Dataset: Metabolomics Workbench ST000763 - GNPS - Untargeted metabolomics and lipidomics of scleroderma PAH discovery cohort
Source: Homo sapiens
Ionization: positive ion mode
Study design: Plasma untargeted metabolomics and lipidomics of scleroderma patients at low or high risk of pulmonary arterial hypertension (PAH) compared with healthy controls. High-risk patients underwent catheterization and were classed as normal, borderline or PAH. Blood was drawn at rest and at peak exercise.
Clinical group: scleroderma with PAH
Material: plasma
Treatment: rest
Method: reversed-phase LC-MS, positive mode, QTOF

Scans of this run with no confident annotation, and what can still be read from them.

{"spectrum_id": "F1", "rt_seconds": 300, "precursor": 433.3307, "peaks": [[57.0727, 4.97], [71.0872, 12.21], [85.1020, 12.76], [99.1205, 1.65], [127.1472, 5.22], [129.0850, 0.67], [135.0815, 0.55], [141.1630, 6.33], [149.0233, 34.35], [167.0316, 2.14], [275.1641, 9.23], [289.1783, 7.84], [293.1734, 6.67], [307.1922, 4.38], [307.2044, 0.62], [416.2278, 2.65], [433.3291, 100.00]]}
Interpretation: Likely formula C27H44O4 ([M+H]+, ion C27H45O4+). Class: Benzene and substituted derivatives. (p = 1.00).
Possible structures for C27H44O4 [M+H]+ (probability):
  2-O-decyl 1-O-nonyl benzene-1,2-dicarboxylate, CCCCCCCCCCOC(=O)c1ccccc1C(=O)OCCCCCCCCC: 0.30
  CC(C)CCCCCCCOC(=O)c1ccccc1C(=O)OCCCCCCC(C)C: 0.03
  CC(CCCOC(=O)c1ccccc1C(=O)OCCC(C)CC(C)(C)C)CC(C)(C)C (in silico): 0.03
  something else: 0.64
Fragment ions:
  85.1020 = C6H13+
  127.1472 = C9H19+
  141.1630 = C10H21+
  149.0233 = C8H5O3+
  275.1641 = C17H23O3+ loss of C10H22O
  289.1783 = C18H25O3+ loss of C9H20O
  293.1734 = C17H25O4+ loss of C10H20
  307.1922 = C18H27O4+ loss of C9H18
  433.3291 = C27H45O4+ (precursor)

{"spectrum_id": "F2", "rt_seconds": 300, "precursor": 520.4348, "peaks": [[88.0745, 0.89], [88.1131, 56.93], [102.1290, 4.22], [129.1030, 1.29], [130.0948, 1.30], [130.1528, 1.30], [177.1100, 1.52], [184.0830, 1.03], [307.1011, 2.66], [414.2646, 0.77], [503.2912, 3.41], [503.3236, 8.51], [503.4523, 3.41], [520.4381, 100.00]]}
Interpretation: Ion formula probably C30H59NNaO4+. Another ion of the same compound would help confirm this. (p = 0.61).
Fragment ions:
  88.1131 = C5H14N+
  102.1290 = C6H16N+
  520.4381 = C30H59NNaO4+ (precursor)

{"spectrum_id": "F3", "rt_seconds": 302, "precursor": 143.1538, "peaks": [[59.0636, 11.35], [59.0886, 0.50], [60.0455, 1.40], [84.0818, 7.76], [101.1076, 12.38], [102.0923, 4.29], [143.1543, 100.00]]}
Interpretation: Likely formula C8H18N2 ([M+H]+, ion C8H19N2+). Class: Organonitrogen compounds. (p = 0.87).
Possible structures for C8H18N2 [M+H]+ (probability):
  N,N'-di(propan-2-yl)ethene-1,2-diamine, CC(C)NC=CNC(C)C: 0.06
  N,N'-di(propan-2-yl)ethanimidamide, CC(=NC(C)C)NC(C)C: 0.06
  something else: 0.88
Fragment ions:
  84.0818 = C5H10N+ loss of C3H9N
  101.1076 = C5H13N2+ loss of C3H6
  143.1543 = C8H19N2+ (precursor)

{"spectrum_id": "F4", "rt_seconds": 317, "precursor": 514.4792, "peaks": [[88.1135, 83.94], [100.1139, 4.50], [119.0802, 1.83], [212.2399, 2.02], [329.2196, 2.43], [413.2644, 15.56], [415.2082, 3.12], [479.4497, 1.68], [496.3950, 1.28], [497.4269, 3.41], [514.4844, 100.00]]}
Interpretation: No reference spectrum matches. Tentative formulas, best first: C31H64NO4+ (41% of fragment height). Low-mass fragments fit 88.1135 C5H14N+.

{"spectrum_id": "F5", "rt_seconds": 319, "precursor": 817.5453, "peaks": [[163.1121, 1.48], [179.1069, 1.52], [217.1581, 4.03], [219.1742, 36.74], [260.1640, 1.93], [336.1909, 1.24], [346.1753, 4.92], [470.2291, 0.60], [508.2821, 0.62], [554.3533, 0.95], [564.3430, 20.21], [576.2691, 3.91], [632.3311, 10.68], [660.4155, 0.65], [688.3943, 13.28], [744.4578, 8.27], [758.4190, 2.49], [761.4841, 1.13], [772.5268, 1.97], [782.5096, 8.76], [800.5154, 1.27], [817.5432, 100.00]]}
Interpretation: Likely formula C48H69N3O7 ([M+NH4]+, ion C48H73N4O7+). Class: Benzene and substituted derivatives. (p = 0.74).
Possible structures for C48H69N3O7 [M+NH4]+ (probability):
  CC(C)(C)c1cc(Cn2c(=O)n(Cc3cc(C(C)(C)C)c(O)c(C(C)(C)C)c3)c(=O)n(C(O)c3cc(C(C)(C)C)c(O)c(C(C)(C)C)c3)c2=O)cc(C(C)(C)C)c1O (in silico): 0.12
  CC(C)(C)c1cc(Cn2c(=O)n(Cc3cc(C(C)(C)C)c(O)c(C(C)(C)C)c3)c(=O)n(Cc3cc(C(C)(C)C)c(O)c(C(C)(C)CO)c3)c2=O)cc(C(C)(C)C)c1O (in silico): 0.04
  something else: 0.84
Fragment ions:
  163.1121 = C11H15O+
  179.1069 = C11H15O2+
  217.1581 = C15H21O+
  219.1742 = C15H23O+
  260.1640 = C16H22NO2+
  346.1753 = C18H24N3O4+
  564.3430 = C33H46N3O5+
  576.2691 = C32H38N3O7+
  632.3311 = C36H46N3O7+ loss of C12H27N
  688.3943 = C40H54N3O7+ loss of C8H19N
  744.4578 = C44H62N3O7+ loss of C4H11N
  772.5268 = C47H70N3O6+ loss of CH3NO
  782.5096 = C48H68N3O6+ loss of H2O + NH3
  817.5432 = C48H73N4O7+ (precursor)

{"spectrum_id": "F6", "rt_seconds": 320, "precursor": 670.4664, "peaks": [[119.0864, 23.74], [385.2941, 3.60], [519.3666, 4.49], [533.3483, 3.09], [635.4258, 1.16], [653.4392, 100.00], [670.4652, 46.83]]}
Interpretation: Likely formula C40H60O7 ([M+NH4]+, ion C40H64NO7+). (p = 0.79).
Possible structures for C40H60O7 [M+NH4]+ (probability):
  CCCCCCCCCCCCCCCCCC(=O)OCC(O)C1OC(c2ccc(C)cc2)OC2COC(c3ccc(C)cc3)OC21: 0.30
  CCCCCCCCCCCCCCCCCC(=O)OCC(O)C1OC(c2ccc(C)c(C)c2)OC2COC(c3ccccc3)OC21 (in silico): 0.03
  CCCCCCCCCCCCCCCC(=O)OCC(O)C1OC(c2ccc(CC)cc2)OC2COC(c3ccc(CC)cc3)OC21 (in silico): 0.03
  something else: 0.64
Fragment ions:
  119.0864 = C9H11+
  519.3666 = C31H51O6+ loss of C9H13NO
  653.4392 = C40H61O7+ loss of NH3
  670.4652 = C40H64NO7+ (precursor)

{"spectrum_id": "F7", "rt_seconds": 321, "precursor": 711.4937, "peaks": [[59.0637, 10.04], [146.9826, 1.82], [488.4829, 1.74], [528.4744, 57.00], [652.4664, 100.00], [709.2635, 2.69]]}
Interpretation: Ion formula probably C42H67N2O7+. Another ion of the same compound would help confirm this. (p = 0.81)

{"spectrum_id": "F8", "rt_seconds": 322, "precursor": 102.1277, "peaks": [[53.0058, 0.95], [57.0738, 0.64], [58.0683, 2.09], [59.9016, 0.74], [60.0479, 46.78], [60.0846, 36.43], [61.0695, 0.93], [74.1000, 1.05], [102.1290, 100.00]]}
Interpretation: Ion formula probably C6H16N+.

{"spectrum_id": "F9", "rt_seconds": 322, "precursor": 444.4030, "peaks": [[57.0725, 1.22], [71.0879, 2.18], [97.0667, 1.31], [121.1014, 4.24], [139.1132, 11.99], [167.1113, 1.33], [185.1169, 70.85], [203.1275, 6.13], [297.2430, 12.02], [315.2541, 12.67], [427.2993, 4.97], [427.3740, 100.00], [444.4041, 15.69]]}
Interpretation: Composition C26H54NO4+; not identified further. Another ion of the same compound would help confirm this.

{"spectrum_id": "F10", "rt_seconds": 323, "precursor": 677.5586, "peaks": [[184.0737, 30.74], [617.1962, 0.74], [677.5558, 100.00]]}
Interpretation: Tentatively the lipid SM 32:0;O2 (C37H77N2O6P, [M+H]+). (p = 0.68).
Fragment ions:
  184.0737 = C5H15NO4P+
  677.5558 = C37H78N2O6P+ (precursor)

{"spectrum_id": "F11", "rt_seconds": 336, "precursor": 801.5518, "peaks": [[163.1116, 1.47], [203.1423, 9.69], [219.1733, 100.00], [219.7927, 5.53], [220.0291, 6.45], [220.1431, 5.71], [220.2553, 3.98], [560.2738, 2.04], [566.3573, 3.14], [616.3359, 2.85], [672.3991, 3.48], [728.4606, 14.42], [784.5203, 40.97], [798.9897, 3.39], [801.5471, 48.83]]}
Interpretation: [M+NH4]+ of C48H69N3O6; best candidate, uncertain: Irganox 3114, CC(C)(C)c1cc(Cn2c(=O)n(Cc3cc(C(C)(C)C)c(O)c(C(C)(C)C)c3)c(=O)n(Cc3cc(C(C)(C)C)c(O)c(C(C)(C)C)c3)c2=O)cc(C(C)(C)C)c1O. Class: Benzene and substituted derivatives. (p = 0.66).
Possible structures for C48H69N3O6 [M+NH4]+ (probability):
  Irganox 3114, CC(C)(C)c1cc(Cn2c(=O)n(Cc3cc(C(C)(C)C)c(O)c(C(C)(C)C)c3)c(=O)n(Cc3cc(C(C)(C)C)c(O)c(C(C)(C)C)c3)c2=O)cc(C(C)(C)C)c1O: 0.66
  something else: 0.34
Fragment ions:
  203.1423 = C14H19O+
  220.1431 = C12H18N3O+
  728.4606 = C44H62N3O6+ loss of C4H11N
  801.5471 = C48H73N4O6+ (precursor)

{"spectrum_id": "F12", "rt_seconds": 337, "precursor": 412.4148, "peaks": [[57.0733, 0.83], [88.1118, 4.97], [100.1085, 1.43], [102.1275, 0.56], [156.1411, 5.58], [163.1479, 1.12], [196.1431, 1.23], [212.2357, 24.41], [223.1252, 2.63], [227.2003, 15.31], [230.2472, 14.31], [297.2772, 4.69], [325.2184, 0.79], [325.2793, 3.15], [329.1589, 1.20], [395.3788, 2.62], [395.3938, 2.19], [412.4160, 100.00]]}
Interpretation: Likely formula C26H53NO2 ([M+H]+, ion C26H54NO2+). Class: Fatty Acyls. A better scan would help confirm this. (p = 0.93).
Possible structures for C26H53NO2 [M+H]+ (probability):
  CCCCCCCCCCCCNCCOC(=O)CCCCCCCCCCC (in silico): 0.12
  something else: 0.88
Fragment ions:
  88.1118 = C5H14N+
  163.1479 = C12H19+
  227.2003 = C14H27O2+ loss of C12H27N
  230.2472 = C14H32NO+ loss of C12H22O
  297.2772 = C19H37O2+ loss of C7H17N
  412.4160 = C26H54NO2+ (precursor)

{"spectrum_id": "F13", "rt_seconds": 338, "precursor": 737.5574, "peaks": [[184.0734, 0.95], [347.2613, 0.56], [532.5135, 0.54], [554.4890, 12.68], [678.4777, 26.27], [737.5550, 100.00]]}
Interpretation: Composition C40H79N2NaO6P+; not identified further.

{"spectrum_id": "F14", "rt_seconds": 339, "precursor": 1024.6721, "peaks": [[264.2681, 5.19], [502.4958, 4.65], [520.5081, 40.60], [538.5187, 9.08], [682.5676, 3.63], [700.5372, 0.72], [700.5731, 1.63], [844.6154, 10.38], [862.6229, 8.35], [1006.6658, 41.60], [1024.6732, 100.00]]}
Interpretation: Tentatively iGb3Cer d18:1/16:0, CCCCCCCCCCCCCC=CC(O)C(COC1OC(CO)C(OC2OC(CO)C(O)C(OC3OC(CO)C(O)C(O)C3O)C2O)C(O)C1O)NC(=O)CCCCCCCCCCCCCCC or a related isomer (C52H97NO18, [M+H]+). Class: Sphingolipids. (p = 0.53).
Possible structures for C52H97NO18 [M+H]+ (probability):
  CCCCCCCCCCCCCC=CC(O)C(COC1OC(CO)C(OC2OC(CO)C(OC3OC(CO)C(O)C(O)C3O)C(O)C2O)C(O)C1O)NC(=O)CCCCCCCCCCCCCCC: 0.27
  iGb3Cer d18:1/16:0, CCCCCCCCCCCCCC=CC(O)C(COC1OC(CO)C(OC2OC(CO)C(O)C(OC3OC(CO)C(O)C(O)C3O)C2O)C(O)C1O)NC(=O)CCCCCCCCCCCCCCC: 0.07
  CCCCCCCCCCCCCC=CC(O)C(COC1OC(COC2OC(COC3OC(CO)C(O)C(O)C3O)C(O)C(O)C2O)C(O)C(O)C1O)NC(=O)CCCCCCCCCCCCCCC: 0.04
  something else: 0.62
Fragment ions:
  264.2681 = C18H34N+
  502.4958 = C34H64NO+
  682.5676 = C40H76NO7+
  844.6154 = C46H86NO12+ loss of C6H12O6
  862.6229 = C46H88NO13+ loss of C6H10O5
  1006.6658 = C52H96NO17+ loss of H2O
  1024.6732 = C52H98NO18+ (precursor)

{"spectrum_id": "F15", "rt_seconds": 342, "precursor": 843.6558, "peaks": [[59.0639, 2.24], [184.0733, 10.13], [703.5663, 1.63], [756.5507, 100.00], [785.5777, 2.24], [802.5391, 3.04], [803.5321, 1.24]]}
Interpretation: Likely formula C47H88NO8P ([M+NH4]+, ion C47H92N2O8P+). (p = 0.82).
Fragment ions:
  184.0733 = C5H15NO4P+
  756.5507 = C42H79NO8P+ loss of C5H13N

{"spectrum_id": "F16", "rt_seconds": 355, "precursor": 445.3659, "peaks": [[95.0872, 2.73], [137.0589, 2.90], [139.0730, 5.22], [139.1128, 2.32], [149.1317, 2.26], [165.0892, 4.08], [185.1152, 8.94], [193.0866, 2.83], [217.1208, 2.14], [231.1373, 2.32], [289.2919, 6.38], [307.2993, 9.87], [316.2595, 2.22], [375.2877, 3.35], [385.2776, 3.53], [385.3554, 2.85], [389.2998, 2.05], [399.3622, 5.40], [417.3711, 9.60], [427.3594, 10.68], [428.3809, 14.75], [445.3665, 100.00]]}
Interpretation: Composition C29H49O3+; not identified further. A better scan would help confirm this.

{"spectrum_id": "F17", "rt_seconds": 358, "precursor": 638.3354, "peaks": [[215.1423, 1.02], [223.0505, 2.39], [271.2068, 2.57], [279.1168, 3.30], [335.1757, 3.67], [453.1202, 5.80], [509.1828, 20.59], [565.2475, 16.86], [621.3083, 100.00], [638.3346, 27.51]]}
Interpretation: Ion formula probably C33H54NO7P2+. (p = 0.59).
Possible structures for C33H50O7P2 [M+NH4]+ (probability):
  CC(C)(C)c1ccc(OP2OCC3(CO2)COP(=O)(Oc2ccc(C(C)(C)C)cc2C(C)(C)C)OC3)c(C(C)(C)C)c1: 0.39
  something else: 0.61
Fragment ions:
  453.1202 = C21H27O7P2+ loss of C12H27N
  509.1828 = C25H35O7P2+ loss of C8H19N
  565.2475 = C29H43O7P2+ loss of C4H11N
  621.3083 = C33H51O7P2+ loss of NH3
  638.3346 = C33H54NO7P2+ (precursor)

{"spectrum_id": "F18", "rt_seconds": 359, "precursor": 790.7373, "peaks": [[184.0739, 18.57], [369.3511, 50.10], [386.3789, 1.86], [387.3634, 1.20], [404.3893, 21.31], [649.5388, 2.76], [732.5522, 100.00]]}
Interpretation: Ion formula probably C54H96NO2+.

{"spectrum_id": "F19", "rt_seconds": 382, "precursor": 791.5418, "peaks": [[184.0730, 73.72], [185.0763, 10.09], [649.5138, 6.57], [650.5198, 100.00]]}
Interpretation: Ion formula probably C45H77NO8P+. The selected precursor is its M+1 isotope peak. (p = 0.66)

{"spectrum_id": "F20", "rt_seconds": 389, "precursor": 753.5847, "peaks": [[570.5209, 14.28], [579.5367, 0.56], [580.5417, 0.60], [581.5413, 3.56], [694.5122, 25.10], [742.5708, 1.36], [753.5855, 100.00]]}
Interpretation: Likely formula C41H83N2O6P ([M+Na]+, ion C41H83N2NaO6P+). Class: Sphingolipids. (p = 0.85).
Fragment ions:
  694.5122 = C38H74NNaO6P+ loss of C3H9N
  753.5855 = C41H83N2NaO6P+ (precursor)

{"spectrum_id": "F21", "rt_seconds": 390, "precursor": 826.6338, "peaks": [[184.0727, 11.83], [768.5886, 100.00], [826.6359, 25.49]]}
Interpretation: Ion formula probably C45H90NNaO8P+. Another ion of the same compound would help confirm this. (p = 0.74)

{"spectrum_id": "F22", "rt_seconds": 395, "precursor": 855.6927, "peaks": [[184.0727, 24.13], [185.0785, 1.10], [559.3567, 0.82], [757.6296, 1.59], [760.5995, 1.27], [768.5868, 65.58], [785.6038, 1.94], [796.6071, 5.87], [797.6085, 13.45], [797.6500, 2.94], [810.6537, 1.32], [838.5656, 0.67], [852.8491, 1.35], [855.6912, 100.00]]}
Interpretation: Ion formula probably C49H96N2O7P+.
Fragment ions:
  184.0727 = C5H15NO4P+
  768.5868 = C44H83NO7P+ loss of C5H13N
  797.6500 = C46H90N2O6P+ loss of C3H6O
  855.6912 = C49H96N2O7P+ (precursor)
